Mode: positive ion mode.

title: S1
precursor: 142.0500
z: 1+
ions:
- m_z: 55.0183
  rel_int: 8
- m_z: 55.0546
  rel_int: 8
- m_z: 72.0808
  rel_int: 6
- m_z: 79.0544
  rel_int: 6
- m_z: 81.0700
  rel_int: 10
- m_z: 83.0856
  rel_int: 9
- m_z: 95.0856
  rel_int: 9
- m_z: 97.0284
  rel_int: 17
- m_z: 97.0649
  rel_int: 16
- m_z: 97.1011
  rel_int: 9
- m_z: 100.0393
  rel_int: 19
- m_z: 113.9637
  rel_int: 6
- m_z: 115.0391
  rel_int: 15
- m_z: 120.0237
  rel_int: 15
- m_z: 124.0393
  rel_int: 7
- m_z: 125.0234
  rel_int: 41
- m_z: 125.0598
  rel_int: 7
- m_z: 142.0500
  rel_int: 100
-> Ion formula C6H8NO3+; adduct and structure open. This scan alone may not settle the call. RT 197 s.
Peak formulas, by exact mass: 55.0183 C3H3O+ (loss of C3H5NO2); 55.0546 C4H7+ (loss of C2HNO3); 97.0284 C5H5O2+ (loss of CH3NO); 100.0393 C4H6NO2+ (loss of C2H2O); 115.0391 C5H7O3+ (loss of HCN); 124.0393 C6H6NO2+ (loss of H2O); 125.0234 C6H5O3+ (loss of NH3); 142.0500 precursor

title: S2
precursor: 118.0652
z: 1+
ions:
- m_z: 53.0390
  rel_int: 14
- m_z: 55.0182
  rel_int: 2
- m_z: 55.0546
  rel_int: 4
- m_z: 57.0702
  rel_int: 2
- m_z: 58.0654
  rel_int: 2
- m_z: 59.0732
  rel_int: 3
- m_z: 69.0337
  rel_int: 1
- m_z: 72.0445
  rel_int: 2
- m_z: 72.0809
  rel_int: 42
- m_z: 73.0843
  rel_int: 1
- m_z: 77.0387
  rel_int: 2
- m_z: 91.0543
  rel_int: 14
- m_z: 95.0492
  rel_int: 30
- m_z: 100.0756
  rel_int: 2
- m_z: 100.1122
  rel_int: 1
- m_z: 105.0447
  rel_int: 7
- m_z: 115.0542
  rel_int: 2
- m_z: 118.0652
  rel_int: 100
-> Tentative composition C8H8N+. RT 197 s.

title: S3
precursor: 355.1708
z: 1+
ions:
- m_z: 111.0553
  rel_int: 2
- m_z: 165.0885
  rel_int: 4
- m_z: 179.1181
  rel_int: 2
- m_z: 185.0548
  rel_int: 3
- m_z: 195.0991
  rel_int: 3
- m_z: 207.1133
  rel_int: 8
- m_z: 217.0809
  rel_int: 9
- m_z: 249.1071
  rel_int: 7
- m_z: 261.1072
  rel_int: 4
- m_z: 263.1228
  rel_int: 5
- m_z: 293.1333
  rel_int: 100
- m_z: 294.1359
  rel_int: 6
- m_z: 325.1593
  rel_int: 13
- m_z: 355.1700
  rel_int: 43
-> Tentative composition C12H24N6NaO5+. RT 198 s.
Peak formulas, by exact mass: 249.1071 C8H14N6NaO2+; 263.1228 C9H16N6NaO2+ (loss of C3H8O3); 293.1333 C10H18N6NaO3+ (loss of C2H6O2); 325.1593 C11H22N6NaO4+ (loss of CH2O); 355.1700 precursor
Ranked candidates for C12H24N6O5 [M+Na]+: COCN(COC)c1nc(NCO)nc(N(COC)COC)n1: 0.20; COCNc1nc(N(CO)COC)nc(N(COC)COC)n1: 0.15; none of these: 0.65

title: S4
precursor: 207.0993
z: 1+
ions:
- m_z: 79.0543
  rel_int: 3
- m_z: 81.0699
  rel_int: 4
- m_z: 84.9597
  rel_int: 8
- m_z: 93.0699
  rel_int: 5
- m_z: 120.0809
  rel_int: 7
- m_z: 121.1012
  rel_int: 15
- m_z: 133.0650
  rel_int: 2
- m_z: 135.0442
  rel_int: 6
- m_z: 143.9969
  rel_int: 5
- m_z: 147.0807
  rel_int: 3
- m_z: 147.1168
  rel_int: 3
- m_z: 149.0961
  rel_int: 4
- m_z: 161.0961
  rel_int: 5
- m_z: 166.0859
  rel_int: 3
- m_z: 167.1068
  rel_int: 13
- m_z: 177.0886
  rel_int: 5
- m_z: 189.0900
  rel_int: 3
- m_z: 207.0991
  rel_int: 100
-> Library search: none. Formula: undetermined. Neutral losses: H2O to 189.0900, CH2O to 177.0886. Low-mass fragments fit 167.1068 C10H15O2+, 93.0699 C7H9+, 81.0699 C6H9+, 79.0543 C6H7+. RT 198 s.

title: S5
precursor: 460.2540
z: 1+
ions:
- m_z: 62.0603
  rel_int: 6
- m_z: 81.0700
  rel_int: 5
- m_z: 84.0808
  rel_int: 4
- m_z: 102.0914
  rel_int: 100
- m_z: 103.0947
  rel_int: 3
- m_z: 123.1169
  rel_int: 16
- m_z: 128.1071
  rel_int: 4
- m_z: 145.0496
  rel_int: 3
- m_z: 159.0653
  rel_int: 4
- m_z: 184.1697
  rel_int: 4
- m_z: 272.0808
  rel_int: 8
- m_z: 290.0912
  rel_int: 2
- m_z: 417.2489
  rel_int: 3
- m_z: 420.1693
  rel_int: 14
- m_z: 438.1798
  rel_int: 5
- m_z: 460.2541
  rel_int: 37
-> C22H38NO9+; most likely C22H37NO9 as [M+H]+. No structure assigned. This scan alone may not settle the call. RT 200 s.
Peak formulas, by exact mass: 62.0603 C2H8NO+; 81.0700 C6H9+; 84.0808 C5H10N+; 102.0914 C5H12NO+; 123.1169 C9H15+; 128.1071 C7H14NO+; 159.0653 C7H11O4+; 460.2541 precursor
Ranked candidates for C22H37NO9 [M+H]+: COC(=O)CCC(=O)OCCOC(=O)CCC(=O)OCCN1C(C)(C)CC(O)CC1(C)C (in silico): 0.13; none of these: 0.87

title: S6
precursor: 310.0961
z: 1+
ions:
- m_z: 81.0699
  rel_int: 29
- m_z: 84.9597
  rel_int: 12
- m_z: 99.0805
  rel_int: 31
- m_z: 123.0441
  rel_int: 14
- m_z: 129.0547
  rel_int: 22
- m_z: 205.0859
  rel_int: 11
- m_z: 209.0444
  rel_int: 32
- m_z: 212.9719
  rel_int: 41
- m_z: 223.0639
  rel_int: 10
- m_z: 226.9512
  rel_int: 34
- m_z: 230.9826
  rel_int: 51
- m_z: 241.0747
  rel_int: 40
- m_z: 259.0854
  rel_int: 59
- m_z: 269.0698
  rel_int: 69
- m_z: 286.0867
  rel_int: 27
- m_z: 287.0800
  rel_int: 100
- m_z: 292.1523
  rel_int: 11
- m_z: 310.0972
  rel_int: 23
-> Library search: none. Formula: undetermined. Low-mass fragments fit 129.0547 C6H9O3+, 123.0441 C7H7O2+, 99.0805 C6H11O+, 81.0699 C6H9+. RT 200 s.

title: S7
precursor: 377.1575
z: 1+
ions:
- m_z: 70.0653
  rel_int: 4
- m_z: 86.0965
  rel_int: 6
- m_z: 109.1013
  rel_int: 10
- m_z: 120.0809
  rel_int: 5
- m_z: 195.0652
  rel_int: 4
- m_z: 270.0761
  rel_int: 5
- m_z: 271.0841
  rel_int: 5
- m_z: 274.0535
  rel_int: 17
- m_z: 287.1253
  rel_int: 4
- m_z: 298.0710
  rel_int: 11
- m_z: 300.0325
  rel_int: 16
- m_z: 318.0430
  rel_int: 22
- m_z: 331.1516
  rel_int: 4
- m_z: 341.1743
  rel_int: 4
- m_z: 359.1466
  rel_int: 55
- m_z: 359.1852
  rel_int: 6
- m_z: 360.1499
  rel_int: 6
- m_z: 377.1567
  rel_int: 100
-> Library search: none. Formula: undetermined. Neutral losses: H2O to 359.1466. Low-mass fragments fit 120.0809 C8H10N+, 109.1013 C8H13+, 86.0965 C5H12N+, 70.0653 C4H8N+. RT 201 s.

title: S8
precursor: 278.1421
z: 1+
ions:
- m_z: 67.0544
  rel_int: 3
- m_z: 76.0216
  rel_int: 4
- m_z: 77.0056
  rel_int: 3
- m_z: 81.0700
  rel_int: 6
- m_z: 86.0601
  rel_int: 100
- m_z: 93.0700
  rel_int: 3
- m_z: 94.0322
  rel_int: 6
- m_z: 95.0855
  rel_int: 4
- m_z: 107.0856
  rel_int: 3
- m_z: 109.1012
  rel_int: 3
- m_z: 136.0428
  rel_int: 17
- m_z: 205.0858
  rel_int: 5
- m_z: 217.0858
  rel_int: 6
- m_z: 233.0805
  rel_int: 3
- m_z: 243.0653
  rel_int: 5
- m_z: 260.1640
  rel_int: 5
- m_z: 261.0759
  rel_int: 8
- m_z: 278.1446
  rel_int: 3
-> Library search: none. Ranked ion formulas (unconfirmed): C12H24NO4S+ (67% of fragment height). Top candidate: [M+H]+ of C12H23NO4S. If C12H24NO4S+: fragments: 136.0428 C4H10NO2S+, 95.0855 C7H11+, 94.0322 C2H8NOS+, 86.0601 C4H8NO+, 81.0700 C6H9+, 76.0216 C2H6NS+. RT 201 s.

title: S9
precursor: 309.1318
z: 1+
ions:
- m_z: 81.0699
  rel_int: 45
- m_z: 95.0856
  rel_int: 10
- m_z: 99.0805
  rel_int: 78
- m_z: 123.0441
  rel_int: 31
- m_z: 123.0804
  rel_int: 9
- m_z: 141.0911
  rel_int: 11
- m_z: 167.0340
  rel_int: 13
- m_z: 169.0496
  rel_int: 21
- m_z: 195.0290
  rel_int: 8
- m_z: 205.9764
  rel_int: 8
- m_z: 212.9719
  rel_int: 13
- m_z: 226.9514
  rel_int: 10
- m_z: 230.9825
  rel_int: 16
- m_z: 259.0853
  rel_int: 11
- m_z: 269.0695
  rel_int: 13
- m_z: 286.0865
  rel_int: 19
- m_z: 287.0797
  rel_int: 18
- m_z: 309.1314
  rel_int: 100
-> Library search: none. Formula: undetermined. Low-mass fragments fit 169.0496 C8H9O4+, 141.0911 C8H13O2+, 123.0804 C8H11O+, 123.0441 C7H7O2+, 99.0805 C6H11O+, 95.0856 C7H11+, 81.0699 C6H9+. RT 201 s.

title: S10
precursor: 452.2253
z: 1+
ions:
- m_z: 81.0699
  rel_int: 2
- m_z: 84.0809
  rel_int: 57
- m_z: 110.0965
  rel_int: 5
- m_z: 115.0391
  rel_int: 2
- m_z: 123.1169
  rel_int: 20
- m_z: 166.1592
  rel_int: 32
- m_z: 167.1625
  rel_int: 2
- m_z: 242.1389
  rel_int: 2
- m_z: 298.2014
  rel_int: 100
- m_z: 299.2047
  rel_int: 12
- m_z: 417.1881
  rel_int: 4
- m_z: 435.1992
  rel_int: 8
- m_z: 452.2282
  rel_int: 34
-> Tentatively COC(=O)CCC(=O)OCCN1C(C)(C)CC(OC(=O)CCC(=O)OC)CC1(C)C (C21H35NO8, [M+Na]+). RT 202 s.
Peak formulas, by exact mass: 84.0809 C5H10N+; 110.0965 C7H12N+; 123.1169 C9H15+; 166.1592 C11H20N+; 298.2014 C16H28NO4+; 435.1992 C21H32NaO8+ (loss of NH3); 452.2282 precursor
Ranked candidates for C21H35NO8 [M+Na]+: COC(=O)CCC(=O)OCCN1C(C)(C)CC(OC(=O)CCC(=O)OC)CC1(C)C: 0.52; none of these: 0.48

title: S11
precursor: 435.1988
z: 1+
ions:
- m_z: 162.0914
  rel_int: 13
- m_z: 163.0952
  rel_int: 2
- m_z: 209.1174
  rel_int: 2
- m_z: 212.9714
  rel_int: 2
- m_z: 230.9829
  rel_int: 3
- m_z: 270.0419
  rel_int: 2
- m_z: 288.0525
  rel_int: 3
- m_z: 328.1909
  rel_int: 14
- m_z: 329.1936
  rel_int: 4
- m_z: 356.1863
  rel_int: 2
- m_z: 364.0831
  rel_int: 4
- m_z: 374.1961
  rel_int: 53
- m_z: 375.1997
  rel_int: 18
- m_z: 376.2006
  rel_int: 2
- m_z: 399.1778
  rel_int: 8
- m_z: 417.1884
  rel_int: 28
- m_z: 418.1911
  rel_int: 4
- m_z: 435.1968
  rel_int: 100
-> Tentative composition C21H32NaO8+. This scan alone may not settle the call. RT 203 s.

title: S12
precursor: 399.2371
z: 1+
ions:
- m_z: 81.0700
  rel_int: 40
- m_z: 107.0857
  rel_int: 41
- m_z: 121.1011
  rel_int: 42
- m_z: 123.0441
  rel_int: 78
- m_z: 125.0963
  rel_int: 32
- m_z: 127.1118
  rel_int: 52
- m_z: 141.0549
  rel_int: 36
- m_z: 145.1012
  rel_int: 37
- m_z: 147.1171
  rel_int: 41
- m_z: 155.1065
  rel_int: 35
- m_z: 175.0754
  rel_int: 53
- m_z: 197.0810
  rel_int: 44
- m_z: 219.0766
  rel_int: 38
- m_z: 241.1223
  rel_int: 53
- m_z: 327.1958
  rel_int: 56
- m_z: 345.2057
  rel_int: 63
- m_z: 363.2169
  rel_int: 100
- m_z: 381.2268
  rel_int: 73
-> Tentative composition C21H35O7+. Another ion of the same compound would help confirm this. RT 203 s.
Peak formulas, by exact mass: 81.0700 C6H9+; 107.0857 C8H11+; 123.0441 C7H7O2+; 125.0963 C8H13O+; 127.1118 C8H15O+; 141.0549 C7H9O3+; 145.1012 C11H13+; 147.1171 C11H15+; 155.1065 C9H15O2+; 175.0754 C11H11O2+; 197.0810 C10H13O4+; 327.1958 C21H27O3+ (loss of H8O4); 345.2057 C21H29O4+ (loss of 3 H2O); 363.2169 C21H31O5+ (loss of 2 H2O); 381.2268 C21H33O6+ (loss of H2O)

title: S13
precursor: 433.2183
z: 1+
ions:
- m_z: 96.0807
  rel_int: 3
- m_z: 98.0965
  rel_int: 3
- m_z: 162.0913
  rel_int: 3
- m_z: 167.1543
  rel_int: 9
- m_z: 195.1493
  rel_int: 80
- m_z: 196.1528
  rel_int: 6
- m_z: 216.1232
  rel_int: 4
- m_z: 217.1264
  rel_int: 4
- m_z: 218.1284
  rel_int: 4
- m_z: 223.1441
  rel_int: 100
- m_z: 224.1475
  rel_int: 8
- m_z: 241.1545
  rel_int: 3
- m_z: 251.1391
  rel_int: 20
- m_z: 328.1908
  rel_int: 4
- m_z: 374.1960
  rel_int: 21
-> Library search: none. Ranked ion formulas (unconfirmed): C19H33N2O9+ (66% of fragment height). Low-mass fragments fit 167.1543 C10H19N2+. RT 205 s.

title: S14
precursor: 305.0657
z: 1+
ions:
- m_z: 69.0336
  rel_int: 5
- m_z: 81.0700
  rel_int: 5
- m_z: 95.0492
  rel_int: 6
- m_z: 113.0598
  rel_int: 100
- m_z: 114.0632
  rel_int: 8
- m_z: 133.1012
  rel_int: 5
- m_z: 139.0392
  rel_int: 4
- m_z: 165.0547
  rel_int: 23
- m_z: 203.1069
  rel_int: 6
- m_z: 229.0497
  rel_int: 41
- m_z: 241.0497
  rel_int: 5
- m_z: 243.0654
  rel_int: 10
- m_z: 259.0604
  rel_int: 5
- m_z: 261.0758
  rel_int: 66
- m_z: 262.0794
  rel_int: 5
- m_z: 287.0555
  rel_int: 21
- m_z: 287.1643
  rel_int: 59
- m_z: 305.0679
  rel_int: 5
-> C15H13O7+; most likely C15H12O7 as [M+H]+. No structure assigned. RT 205 s.
Peak formulas, by exact mass: 69.0336 C4H5O+; 95.0492 C6H7O+; 139.0392 C7H7O3+; 165.0547 C9H9O3+; 229.0497 C13H9O4+ (loss of C2H4O3); 241.0497 C14H9O4+ (loss of CH2O2 + H2O); 243.0654 C14H11O4+ (loss of CH2O3); 259.0604 C14H11O5+ (loss of CH2O2); 261.0758 C14H13O5+ (loss of CO2); 287.0555 C15H11O6+ (loss of H2O); 305.0679 precursor

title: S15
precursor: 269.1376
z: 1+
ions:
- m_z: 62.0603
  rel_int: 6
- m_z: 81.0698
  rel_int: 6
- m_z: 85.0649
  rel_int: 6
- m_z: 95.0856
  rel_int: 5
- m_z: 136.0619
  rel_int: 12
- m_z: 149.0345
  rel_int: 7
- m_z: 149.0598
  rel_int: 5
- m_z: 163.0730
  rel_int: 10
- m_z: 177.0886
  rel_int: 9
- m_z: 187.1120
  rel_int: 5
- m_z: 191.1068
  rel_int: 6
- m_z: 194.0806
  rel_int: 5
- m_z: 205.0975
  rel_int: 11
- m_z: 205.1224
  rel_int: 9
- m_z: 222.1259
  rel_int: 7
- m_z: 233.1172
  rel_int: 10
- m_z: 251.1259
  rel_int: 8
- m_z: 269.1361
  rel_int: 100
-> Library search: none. Formula: undetermined. Neutral losses: H2O to 251.1259, 2 H2O to 233.1172, CH2O2 + H2O to 205.1224. Low-mass fragments fit 136.0619 C5H6N5+, 95.0856 C7H11+, 85.0649 C5H9O+, 81.0698 C6H9+, 62.0603 C2H8NO+. RT 205 s.

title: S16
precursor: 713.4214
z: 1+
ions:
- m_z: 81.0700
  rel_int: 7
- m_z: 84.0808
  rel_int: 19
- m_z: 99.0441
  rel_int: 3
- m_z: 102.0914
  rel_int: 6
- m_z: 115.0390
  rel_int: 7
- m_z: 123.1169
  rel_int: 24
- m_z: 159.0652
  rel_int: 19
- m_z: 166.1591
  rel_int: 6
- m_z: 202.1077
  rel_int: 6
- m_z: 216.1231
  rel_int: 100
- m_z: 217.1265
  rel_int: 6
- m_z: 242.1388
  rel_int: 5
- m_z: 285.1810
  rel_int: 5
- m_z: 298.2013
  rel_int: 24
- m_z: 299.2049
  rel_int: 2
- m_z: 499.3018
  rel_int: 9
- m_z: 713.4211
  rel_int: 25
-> Tentative composition C36H61N2O12+. RT 205 s.
Peak formulas, by exact mass: 81.0700 C6H9+; 84.0808 C5H10N+; 102.0914 C5H12NO+; 115.0390 C5H7O3+; 123.1169 C9H15+; 159.0652 C7H11O4+; 166.1591 C11H20N+; 202.1077 C9H16NO4+; 216.1231 C10H18NO4+; 242.1388 C12H20NO4+; 285.1810 C14H25N2O4+; 298.2013 C16H28NO4+; 499.3018 C25H43N2O8+; 713.4211 precursor

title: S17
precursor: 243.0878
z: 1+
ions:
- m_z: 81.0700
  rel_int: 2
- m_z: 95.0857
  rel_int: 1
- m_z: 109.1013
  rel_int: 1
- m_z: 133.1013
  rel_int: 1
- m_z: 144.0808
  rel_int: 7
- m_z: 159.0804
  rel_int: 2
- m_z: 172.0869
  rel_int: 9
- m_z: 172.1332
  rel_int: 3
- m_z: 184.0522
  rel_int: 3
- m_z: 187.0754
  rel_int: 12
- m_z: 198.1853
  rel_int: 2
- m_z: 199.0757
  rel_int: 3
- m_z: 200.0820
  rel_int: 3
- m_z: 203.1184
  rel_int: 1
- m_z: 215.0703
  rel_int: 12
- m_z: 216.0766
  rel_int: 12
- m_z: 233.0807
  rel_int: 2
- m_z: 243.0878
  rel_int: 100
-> Ion formula C12H11N4O2+; adduct and structure open. RT 206 s.

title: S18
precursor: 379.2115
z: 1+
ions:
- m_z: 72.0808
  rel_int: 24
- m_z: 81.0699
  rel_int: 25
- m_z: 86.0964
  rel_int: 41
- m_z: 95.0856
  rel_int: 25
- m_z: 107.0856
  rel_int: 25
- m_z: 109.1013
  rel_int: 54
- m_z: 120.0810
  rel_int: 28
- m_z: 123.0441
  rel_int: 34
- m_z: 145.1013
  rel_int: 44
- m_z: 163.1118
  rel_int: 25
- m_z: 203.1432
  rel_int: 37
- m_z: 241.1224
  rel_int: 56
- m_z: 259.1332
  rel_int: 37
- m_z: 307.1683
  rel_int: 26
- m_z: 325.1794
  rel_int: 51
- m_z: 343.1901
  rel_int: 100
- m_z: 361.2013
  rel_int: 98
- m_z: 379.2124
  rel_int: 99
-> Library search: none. Formula: undetermined. Neutral losses: H2O to 361.2013, 2 H2O to 343.1901, 3 H2O to 325.1794. Low-mass fragments fit 163.1118 C11H15O+, 145.1013 C11H13+, 123.0441 C7H7O2+, 120.0810 C8H10N+, 109.1013 C8H13+, 107.0856 C8H11+, 95.0856 C7H11+, 86.0964 C5H12N+, 81.0699 C6H9+, 72.0808 C4H10N+. RT 206 s.

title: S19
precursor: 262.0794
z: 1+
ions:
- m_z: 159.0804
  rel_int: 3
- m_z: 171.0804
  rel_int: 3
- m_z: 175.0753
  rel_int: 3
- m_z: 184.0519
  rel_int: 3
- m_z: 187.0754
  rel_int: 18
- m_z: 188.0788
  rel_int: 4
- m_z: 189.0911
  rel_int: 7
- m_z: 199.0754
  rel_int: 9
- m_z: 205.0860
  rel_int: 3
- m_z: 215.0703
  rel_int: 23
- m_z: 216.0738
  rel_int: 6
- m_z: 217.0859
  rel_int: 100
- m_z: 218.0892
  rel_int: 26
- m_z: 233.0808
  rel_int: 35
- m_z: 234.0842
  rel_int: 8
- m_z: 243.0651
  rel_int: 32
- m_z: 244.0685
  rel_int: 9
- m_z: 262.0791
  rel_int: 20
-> C14H13O5+; most likely C14H12O5 as [M+H]+. No structure assigned. The selected precursor is its M+1 isotope peak. RT 207 s.

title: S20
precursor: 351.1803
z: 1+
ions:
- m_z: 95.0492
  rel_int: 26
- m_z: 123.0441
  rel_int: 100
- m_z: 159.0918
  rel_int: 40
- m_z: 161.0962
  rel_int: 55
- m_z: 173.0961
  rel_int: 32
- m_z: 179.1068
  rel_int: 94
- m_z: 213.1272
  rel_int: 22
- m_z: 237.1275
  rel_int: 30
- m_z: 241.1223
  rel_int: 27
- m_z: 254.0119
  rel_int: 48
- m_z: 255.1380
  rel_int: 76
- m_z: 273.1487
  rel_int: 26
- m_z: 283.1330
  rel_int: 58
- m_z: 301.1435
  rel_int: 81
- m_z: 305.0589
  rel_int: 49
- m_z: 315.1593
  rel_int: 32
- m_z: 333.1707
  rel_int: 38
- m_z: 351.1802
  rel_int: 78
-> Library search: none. Formula: undetermined. Neutral losses: H2O to 333.1707, 2 H2O to 315.1593. Low-mass fragments fit 159.0918 C10H11N2+, 123.0441 C7H7O2+, 95.0492 C6H7O+. RT 208 s.

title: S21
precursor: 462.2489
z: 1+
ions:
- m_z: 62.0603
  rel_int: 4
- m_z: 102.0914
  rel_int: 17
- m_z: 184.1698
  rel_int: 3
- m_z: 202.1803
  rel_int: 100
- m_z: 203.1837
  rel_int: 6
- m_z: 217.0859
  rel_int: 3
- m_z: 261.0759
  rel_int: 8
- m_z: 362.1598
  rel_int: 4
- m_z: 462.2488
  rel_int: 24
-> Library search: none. Ranked ion formulas (unconfirmed): C25H36NO7+ (91% of fragment height). If C25H36NO7+: assigned ions: 261.0759 C14H13O5+, 202.1803 C11H24NO2+. RT 208 s.

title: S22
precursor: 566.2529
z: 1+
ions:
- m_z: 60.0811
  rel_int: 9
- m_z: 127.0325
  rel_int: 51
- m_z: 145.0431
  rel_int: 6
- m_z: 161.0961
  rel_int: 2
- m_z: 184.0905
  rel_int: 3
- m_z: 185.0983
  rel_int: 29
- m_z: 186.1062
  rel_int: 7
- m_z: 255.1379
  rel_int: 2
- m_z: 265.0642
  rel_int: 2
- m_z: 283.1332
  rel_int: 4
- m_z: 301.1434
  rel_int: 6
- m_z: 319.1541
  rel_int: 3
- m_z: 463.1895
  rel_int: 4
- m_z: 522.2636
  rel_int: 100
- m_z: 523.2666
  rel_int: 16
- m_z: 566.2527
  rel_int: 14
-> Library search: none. Ranked ion formulas (unconfirmed): C27H40N3O8S+ (93% of fragment height). Neutral losses: CO2 to 522.2636. Low-mass fragments fit 60.0811 C3H10N+. RT 210 s.

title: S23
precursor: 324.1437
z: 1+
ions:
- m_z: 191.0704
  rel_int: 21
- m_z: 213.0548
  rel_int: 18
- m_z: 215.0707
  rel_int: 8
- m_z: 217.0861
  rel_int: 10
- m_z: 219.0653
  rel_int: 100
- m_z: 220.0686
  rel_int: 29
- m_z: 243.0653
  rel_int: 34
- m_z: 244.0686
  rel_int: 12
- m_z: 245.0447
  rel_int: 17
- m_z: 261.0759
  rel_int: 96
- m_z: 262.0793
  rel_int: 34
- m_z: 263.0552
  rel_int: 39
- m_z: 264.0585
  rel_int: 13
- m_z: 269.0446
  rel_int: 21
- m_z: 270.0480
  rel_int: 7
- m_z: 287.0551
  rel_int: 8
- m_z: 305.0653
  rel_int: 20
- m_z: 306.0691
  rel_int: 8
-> Tentative composition C16H22NO6+. RT 210 s.
Peak formulas, by exact mass: 191.0704 C11H11O3+; 213.0548 C13H9O3+; 215.0707 C13H11O3+; 217.0861 C13H13O3+; 219.0653 C12H11O4+; 243.0653 C14H11O4+ (loss of C2H11NO2); 261.0759 C14H13O5+ (loss of C2H9NO)

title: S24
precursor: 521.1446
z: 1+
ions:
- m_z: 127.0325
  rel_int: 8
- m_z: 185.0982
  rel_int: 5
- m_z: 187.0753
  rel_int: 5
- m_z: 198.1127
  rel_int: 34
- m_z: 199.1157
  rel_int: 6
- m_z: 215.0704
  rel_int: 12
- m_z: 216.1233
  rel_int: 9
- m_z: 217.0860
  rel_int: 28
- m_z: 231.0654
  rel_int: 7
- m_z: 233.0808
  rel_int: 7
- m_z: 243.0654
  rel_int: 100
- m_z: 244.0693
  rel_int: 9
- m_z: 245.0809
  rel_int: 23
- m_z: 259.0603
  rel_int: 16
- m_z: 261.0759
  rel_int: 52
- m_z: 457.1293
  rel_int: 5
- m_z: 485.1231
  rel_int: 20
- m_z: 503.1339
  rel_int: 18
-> Tentative composition C28H25O10+. RT 210 s.
Peak formulas, by exact mass: 187.0753 C12H11O2+; 215.0704 C13H11O3+; 217.0860 C13H13O3+; 231.0654 C13H11O4+; 233.0808 C13H13O4+; 243.0654 C14H11O4+; 245.0809 C14H13O4+; 259.0603 C14H11O5+; 261.0759 C14H13O5+; 457.1293 C27H21O7+ (loss of CH2O2 + H2O); 485.1231 C28H21O8+ (loss of 2 H2O); 503.1339 C28H23O9+ (loss of H2O)

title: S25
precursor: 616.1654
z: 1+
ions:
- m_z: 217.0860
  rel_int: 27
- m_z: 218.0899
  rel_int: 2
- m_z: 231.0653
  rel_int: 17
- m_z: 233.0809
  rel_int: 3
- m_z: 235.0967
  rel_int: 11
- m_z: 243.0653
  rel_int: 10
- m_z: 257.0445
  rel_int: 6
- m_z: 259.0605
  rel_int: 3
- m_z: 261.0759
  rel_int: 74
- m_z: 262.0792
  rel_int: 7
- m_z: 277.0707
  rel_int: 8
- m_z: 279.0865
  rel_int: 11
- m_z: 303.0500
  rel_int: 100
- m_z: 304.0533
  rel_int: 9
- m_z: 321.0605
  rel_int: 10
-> C29H30NO14+; most likely C29H26O14 as [M+NH4]+. No structure assigned. This scan alone may not settle the call. RT 210 s.
Peak formulas, by exact mass: 217.0860 C13H13O3+; 231.0653 C13H11O4+; 235.0967 C13H15O4+; 243.0653 C14H11O4+; 257.0445 C14H9O5+; 261.0759 C14H13O5+; 277.0707 C14H13O6+; 279.0865 C14H15O6+; 303.0500 C15H11O7+; 321.0605 C15H13O8+

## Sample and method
Sample origin: Alternaria
Acquired on: Q Exactive
Method: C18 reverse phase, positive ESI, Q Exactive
Material: fungal culture extract
Time: 3 weeks
Extract: ethyl acetate
Title: Chemical and Genetic Fungal Diversity
Keywords: LCMS, ALTERNARIA
